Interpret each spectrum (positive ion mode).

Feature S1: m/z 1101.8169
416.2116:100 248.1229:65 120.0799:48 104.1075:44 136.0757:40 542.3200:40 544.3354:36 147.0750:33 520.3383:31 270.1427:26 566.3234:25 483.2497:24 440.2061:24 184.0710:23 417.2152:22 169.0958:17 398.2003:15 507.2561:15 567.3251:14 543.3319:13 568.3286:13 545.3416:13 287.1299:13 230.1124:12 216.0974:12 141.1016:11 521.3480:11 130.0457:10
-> Fragments with one fitting formula: 147.0750 C5H11N2O3+, 136.0757 C8H10NO+, 120.0799 C8H10N+, 104.1075 C5H14NO+. Often a marker: 136.0757 (tyrosine immonium), 120.0799 (phenylalanine immonium), 104.1075 (choline); isomers are possible. tR 6.3 min.

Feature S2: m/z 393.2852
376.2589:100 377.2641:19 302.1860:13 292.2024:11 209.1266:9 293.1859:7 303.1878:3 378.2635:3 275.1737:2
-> [M+NH4]+ of C21H33N3O3; best candidate, uncertain: CC(C)(C)C(=O)Nc1cc(NC(=O)C(C)(C)C)cc(NC(=O)C(C)(C)C)c1. Likely class: Benzene and substituted derivatives. Estimated probability 0.67. tR 5.5 min.
Assigned peaks: m/z 376.2589 C21H34N3O3+ (NH3 lost); m/z 302.1860 C19H26O3+•; m/z 293.1859 C16H25N2O3+ (C5H12N2 lost); m/z 209.1266 C11H17N2O2+ (C10H20N2O lost)
Chance of each structure for C21H33N3O3 [M+NH4]+: CC(C)(C)C(=O)Nc1cc(NC(=O)C(C)(C)C)cc(NC(=O)C(C)(C)C)c1: 67%; N-[3,5-bis(2-methylbutanoylamino)phenyl]-2-methylbutanamide, CCC(C)C(=O)Nc1cc(NC(=O)C(C)CC)cc(NC(=O)C(C)CC)c1: 5%; other: 28%

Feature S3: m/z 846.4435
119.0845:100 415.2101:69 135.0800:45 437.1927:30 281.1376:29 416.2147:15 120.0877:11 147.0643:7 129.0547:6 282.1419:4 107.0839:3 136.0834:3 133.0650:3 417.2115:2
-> Tentative composition C48H64NO12+. This ion alone may not settle the call. Estimated probability 0.68. tR 5.7 min.
Assigned peaks: m/z 437.1927 C26H29O6+; m/z 415.2101 C24H31O6+; m/z 281.1376 C15H21O5+; m/z 147.0643 C6H11O4+; m/z 135.0800 C9H11O+; m/z 129.0547 C6H9O3+; m/z 119.0845 C9H11+

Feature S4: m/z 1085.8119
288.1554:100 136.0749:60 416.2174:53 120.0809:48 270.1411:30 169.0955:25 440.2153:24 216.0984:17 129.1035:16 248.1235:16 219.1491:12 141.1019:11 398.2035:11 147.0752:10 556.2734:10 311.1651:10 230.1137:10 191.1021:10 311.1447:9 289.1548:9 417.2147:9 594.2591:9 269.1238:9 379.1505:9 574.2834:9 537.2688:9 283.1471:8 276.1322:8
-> Fragments with one fitting formula: 147.0752 C5H11N2O3+, 141.1019 C7H13N2O+, 120.0809 C8H10N+. Often a marker: 120.0809 (phenylalanine immonium); isomers are possible. tR 5.6 min.

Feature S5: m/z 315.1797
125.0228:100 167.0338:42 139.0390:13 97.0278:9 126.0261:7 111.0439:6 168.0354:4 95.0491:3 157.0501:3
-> Tentative composition C16H27O6+. Estimated probability 0.59. tR 5.9 min.
Assigned peaks: m/z 167.0338 C8H7O4+ (C8H20O2 lost); m/z 139.0390 C7H7O3+ (C9H20O3 lost); m/z 125.0228 C6H5O3+ (C10H22O3 lost); m/z 111.0439 C6H7O2+; m/z 97.0278 C5H5O2+

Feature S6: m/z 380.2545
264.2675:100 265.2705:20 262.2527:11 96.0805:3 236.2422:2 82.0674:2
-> The ion is C18H39NO5P+. A better scan would help confirm this. tR 5.9 min.

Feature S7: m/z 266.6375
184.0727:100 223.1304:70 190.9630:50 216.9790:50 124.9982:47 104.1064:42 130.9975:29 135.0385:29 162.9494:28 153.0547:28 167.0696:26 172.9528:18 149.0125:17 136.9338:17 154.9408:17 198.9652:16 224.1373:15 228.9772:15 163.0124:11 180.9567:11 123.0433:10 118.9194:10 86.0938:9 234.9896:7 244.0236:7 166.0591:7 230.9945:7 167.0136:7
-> No confident match or formula. tR 6.1 min.

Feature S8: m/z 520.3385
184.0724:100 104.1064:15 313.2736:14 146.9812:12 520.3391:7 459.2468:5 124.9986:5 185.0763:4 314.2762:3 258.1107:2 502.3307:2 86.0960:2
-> A weak lead: LPC 18:2, C26H50NO7P, [M+H]+. Estimated probability 0.54. tR 6.5 min.
Assigned peaks: m/z 520.3391 C26H51NO7P+ (precursor); m/z 313.2736 C19H37O3+; m/z 124.9986 C2H6O4P+; m/z 104.1064 C5H14NO+

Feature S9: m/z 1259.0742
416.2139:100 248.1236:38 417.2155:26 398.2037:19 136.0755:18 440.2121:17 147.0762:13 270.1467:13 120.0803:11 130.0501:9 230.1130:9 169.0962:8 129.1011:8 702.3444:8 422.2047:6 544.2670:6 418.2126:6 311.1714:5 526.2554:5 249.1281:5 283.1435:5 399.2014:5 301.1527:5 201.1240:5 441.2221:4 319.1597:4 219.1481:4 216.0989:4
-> Fragments with one fitting formula: 136.0755 C8H10NO+, 130.0501 C5H8NO3+, 120.0803 C8H10N+. Often a marker: 136.0755 (tyrosine immonium); isomers are possible. tR 5.7 min.

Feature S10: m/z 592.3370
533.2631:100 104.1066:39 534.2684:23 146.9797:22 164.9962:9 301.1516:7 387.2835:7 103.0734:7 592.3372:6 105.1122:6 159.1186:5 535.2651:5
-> A weak lead: LPC 22:5, C30H52NO7P, [M+Na]+. Estimated probability 0.55. tR 6.5 min.
Assigned peaks: m/z 592.3372 C30H52NNaO7P+ (precursor); m/z 533.2631 C27H43NaO7P+ (C3H9N lost); m/z 387.2835 C23H40NaO3+; m/z 301.1516 C13H27NaO4P+; m/z 104.1066 C5H14NO+

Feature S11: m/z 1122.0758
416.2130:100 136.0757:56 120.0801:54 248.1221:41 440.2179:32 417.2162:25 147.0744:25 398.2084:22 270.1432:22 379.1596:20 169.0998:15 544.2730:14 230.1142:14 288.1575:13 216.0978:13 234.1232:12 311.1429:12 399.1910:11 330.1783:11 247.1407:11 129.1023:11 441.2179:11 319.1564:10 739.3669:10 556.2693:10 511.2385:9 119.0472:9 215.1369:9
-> Fragments with one fitting formula: 169.0998 C13H13+, 136.0757 C8H10NO+, 129.1023 C6H13N2O+, 120.0801 C8H10N+. Often a marker: 136.0757 (tyrosine immonium), 120.0801 (phenylalanine immonium); isomers are possible. tR 5.6 min.

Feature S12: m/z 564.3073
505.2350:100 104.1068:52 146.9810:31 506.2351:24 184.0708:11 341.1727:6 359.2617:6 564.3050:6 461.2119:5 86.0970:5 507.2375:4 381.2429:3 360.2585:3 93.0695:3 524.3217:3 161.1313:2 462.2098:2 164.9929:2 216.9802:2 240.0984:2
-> The ion is C28H48NNaO7P+. tR 6.1 min.

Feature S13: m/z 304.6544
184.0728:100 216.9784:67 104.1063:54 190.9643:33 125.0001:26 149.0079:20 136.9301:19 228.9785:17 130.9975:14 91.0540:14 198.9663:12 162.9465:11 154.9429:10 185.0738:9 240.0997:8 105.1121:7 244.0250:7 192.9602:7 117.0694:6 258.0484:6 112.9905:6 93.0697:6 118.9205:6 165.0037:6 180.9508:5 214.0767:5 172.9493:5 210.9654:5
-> Fragments with one fitting formula: 104.1063 C5H14NO+, 93.0697 C7H9+, 91.0540 C7H7+. Often a marker: 104.1063 (choline); isomers are possible. tR 6.5 min.

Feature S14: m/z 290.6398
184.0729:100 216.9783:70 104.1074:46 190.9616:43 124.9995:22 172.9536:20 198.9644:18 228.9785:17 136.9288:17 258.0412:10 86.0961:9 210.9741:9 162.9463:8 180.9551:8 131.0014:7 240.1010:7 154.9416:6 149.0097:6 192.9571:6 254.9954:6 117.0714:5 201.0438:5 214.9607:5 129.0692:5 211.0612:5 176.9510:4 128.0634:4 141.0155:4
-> Fragments with one fitting formula: 86.0961 C5H12N+. tR 6.1 min.

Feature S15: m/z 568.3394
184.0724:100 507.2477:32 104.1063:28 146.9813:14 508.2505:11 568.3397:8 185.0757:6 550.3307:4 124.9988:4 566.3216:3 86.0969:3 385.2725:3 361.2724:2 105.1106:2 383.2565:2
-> Probably LPC 22:6, C30H50NO7P, as [M+H]+. Estimated probability 0.80. tR 6.4 min.
Assigned peaks: m/z 568.3397 C30H51NO7P+ (precursor); m/z 104.1063 C5H14NO+

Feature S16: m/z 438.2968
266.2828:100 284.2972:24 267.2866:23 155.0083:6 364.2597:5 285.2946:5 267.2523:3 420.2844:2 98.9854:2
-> A weak lead: LPE O-16:1, C21H44NO6P, [M+H]+. A better scan would help confirm this. Estimated probability 0.68. tR 6.6 min.
Assigned peaks: m/z 364.2597 C18H39NO4P+ (C3H6O2 lost); m/z 266.2828 C18H36N+ (C3H9O6P lost)

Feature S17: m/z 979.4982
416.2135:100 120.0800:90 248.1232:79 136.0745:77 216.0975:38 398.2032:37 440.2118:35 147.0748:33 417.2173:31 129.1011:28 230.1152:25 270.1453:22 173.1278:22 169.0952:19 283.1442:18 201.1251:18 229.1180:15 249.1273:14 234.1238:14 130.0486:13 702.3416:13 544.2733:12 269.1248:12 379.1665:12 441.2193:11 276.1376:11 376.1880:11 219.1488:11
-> Fragments with one fitting formula: 130.0486 C5H8NO3+, 120.0800 C8H10N+. Often a marker: 120.0800 (phenylalanine immonium); isomers are possible. tR 5.6 min.

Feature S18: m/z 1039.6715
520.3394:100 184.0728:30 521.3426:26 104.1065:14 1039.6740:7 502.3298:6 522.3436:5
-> Tentative composition C52H101N2O14P2+. Much of the strong signal is not assigned to this ion. tR 6.4 min.

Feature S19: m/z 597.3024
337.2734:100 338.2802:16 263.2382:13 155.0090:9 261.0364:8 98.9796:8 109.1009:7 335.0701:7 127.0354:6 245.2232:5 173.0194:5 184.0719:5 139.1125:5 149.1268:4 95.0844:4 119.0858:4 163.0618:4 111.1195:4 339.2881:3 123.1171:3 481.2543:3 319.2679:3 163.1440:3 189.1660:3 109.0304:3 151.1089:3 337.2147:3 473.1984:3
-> A weak lead: LPI 18:2, C27H49O12P, [M+H]+. Estimated probability 0.64. tR 6.1 min.
Assigned peaks: m/z 337.2734 C21H37O3+; m/z 261.0364 C6H14O9P+; m/z 173.0194 C3H10O6P+; m/z 155.0090 C3H8O5P+; m/z 109.1009 C8H13+; m/z 95.0844 C7H11+

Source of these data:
Organism: Homo sapiens
Acquired on: maXis
Material: plasma
Study: S aureus infection biomarkers
